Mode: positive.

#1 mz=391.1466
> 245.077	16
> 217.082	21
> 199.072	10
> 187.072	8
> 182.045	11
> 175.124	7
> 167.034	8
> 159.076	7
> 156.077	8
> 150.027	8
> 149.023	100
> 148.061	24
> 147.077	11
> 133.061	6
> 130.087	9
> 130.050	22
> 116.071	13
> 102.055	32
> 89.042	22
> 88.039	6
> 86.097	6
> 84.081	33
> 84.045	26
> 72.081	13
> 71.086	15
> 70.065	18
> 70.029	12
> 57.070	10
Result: Small ions: 159.076 C6H11N2O3+, 156.077 C6H10N3O2+, 147.077 C5H11N2O3+, 130.087 C6H12NO2+, 130.050 C5H8NO3+, 116.071 C5H10NO2+, 102.055 C4H8NO2+, 88.039 C3H6NO2+, 86.097 C5H12N+, 84.081 C5H10N+, 84.045 C4H6NO+, 72.081 C4H10N+, 71.086 C5H11+, 70.065 C4H8N+, 70.029 C3H4NO+, 57.070 C4H9+. Formula candidates: C14H23N4O9+ (95% of fragment height). tR 0.3 min.

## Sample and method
Organism or sample type: Mus musculus
Mass spectrometer: Q Exactive
Treatment: mono-colonized with Bifidobacterium breve
Material: feces
Project: Mono-Colonized GF Reporter Mice
MassIVE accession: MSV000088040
